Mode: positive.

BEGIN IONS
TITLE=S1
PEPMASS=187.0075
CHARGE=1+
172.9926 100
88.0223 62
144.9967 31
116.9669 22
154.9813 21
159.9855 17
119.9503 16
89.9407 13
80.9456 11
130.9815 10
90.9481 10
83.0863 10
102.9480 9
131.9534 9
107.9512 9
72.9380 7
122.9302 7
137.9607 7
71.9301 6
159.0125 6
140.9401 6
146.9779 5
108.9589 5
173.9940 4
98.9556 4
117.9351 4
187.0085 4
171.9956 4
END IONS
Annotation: Precursor loses CH4O to 154.9813. No confident formula. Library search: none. Retention time: 1179 s. Collision energy 30.

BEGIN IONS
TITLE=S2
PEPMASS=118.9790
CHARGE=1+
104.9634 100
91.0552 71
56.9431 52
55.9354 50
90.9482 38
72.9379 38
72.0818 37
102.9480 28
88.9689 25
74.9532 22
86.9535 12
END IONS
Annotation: Likely inorganic or metal-containing ion. Retention time: 1180 s. Collision energy 30.

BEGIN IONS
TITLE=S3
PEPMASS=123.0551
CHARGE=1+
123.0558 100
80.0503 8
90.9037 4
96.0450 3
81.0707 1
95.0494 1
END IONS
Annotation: [M+H]+ of C6H6N2O; best candidate, uncertain: Nicotinamide, NC(=O)c1cccnc1. Retention time: 1180 s. Collision energy 30.
Peak assignments: m/z 80.0503 C5H6N+ | m/z 96.0450 C5H6NO+ | m/z 123.0558 precursor
Candidates for C6H6N2O [M+H]+, with the chance of each: Nicotinamide, NC(=O)c1cccnc1, p=55% | Isonicotinamide, NC(=O)c1ccncc1, p=5% | none of these, p=40%

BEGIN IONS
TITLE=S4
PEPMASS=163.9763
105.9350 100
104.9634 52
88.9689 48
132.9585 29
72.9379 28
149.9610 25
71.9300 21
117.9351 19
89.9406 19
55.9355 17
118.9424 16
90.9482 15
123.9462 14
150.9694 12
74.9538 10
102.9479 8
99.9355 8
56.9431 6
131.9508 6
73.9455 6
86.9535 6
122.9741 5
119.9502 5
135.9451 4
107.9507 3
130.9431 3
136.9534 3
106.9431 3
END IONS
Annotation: Likely inorganic or metal-containing ion. Retention time: 1180 s. Collision energy 30.

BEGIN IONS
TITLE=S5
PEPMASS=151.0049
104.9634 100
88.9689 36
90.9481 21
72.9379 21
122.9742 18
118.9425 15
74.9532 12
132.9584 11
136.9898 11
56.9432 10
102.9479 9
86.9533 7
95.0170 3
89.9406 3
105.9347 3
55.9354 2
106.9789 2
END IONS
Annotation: Likely inorganic or metal-containing ion. Retention time: 1180 s. Collision energy 30.

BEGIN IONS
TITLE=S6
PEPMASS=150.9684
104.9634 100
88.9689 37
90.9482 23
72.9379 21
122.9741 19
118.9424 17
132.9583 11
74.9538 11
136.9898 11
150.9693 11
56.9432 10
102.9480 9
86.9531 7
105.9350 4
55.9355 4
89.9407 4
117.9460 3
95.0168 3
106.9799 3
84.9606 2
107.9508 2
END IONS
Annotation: Likely inorganic or metal-containing ion. Retention time: 1180 s. Collision energy 30.

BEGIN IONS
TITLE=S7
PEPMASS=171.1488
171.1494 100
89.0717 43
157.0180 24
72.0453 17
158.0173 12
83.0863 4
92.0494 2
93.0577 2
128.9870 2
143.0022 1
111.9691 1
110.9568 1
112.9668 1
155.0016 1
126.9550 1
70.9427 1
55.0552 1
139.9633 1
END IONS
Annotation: [M+H]+ of C9H18N2O; best candidate, uncertain: 3-Cyclohexyl-1,1-dimethylurea, CN(C)C(=O)NC1CCCCC1. Retention time: 1180 s. Collision energy 30.
Peak assignments: m/z 72.0453 C3H6NO+ | m/z 83.0863 C6H11+ | m/z 89.0717 C3H9N2O+ | m/z 92.0494 C6H6N+ | m/z 171.1494 precursor
Candidates for C9H18N2O [M+H]+, with the chance of each: 3-Cyclohexyl-1,1-dimethylurea, CN(C)C(=O)NC1CCCCC1, p=67% | none of these, p=33%

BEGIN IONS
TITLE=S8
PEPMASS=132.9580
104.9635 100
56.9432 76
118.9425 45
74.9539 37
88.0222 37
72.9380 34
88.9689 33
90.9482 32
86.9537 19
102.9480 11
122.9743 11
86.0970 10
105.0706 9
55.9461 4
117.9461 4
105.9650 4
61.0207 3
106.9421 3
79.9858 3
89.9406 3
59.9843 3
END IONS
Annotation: Likely inorganic or metal-containing ion. Retention time: 1181 s. Collision energy 30.

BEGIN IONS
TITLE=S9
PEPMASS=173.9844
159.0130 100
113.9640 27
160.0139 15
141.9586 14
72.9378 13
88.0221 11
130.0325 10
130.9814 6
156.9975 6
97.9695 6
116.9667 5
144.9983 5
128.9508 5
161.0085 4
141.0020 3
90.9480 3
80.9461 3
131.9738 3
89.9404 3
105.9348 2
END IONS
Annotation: Likely inorganic or metal-containing ion. Retention time: 1181 s. Collision energy 30.

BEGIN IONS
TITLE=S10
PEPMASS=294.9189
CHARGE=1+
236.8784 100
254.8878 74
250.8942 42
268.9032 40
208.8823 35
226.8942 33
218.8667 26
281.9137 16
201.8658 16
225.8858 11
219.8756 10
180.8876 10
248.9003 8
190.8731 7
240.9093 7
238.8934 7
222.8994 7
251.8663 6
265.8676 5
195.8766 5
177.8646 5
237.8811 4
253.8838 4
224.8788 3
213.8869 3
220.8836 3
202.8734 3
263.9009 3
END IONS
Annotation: Likely inorganic or metal-containing ion. Retention time: 1181 s. Collision energy 30.

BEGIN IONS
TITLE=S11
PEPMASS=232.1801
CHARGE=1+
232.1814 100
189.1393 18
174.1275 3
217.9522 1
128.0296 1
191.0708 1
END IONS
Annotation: Ion formula probably C14H22N3+. A better scan would help confirm this. Retention time: 1181 s. Collision energy 30.
Peak assignments: m/z 174.1275 C12H16N+ | m/z 189.1393 C12H17N2+ | m/z 232.1814 precursor

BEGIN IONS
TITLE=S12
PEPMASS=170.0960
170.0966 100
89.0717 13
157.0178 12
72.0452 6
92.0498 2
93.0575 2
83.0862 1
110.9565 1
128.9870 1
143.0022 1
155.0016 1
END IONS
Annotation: Ion formula C12H12N+; adduct and structure open. Retention time: 1181 s. Collision energy 30.

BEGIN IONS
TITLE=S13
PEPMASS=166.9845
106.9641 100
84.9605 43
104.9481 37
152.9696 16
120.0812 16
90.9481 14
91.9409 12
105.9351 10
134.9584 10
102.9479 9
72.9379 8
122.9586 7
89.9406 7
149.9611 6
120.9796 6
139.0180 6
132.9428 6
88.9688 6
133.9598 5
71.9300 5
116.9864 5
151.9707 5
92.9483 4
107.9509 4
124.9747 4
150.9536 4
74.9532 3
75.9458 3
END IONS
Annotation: Likely inorganic or metal-containing ion. Retention time: 1181 s. Collision energy 30.

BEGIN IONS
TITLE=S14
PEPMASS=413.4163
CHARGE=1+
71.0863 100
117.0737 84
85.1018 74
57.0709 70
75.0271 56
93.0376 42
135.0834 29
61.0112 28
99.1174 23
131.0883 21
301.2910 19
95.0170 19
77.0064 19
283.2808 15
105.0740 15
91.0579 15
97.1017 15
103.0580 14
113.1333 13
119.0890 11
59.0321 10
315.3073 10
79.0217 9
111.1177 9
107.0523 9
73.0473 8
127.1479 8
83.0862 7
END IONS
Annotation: By mass alone: 113.1333 C8H17+, 111.1177 C8H15+, 99.1174 C7H15+, 97.1017 C7H13+, 85.1018 C6H13+, 83.0862 C6H11+. No confident formula. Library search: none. Retention time: 1182 s. Collision energy 30.

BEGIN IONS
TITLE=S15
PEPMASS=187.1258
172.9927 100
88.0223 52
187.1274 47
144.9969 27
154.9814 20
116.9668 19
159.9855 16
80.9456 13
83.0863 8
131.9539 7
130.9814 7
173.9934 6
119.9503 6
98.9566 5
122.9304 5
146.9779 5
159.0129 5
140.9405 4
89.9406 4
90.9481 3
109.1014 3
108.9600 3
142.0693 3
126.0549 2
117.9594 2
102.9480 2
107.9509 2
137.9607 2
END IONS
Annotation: C9H19N2S+; most likely C9H18N2S as [M+H]+. No structure assigned. Some main peaks are unassigned, so the spectrum may be mixed. The spectrum may be mixed. Retention time: 1182 s. Collision energy 30.

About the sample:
Species: Homo sapiens
Instrument: Agilent 6545 QTOF
Sample: extract: 80% methanol; material: breast cancer cells; genotype: control (empty vector); strain: MDA-MB-231; chromatography: Reversed phase; Agilent InfityLab Poroshell 120 SB-C18 (100 x 2.1mm, 2.7um)
Project: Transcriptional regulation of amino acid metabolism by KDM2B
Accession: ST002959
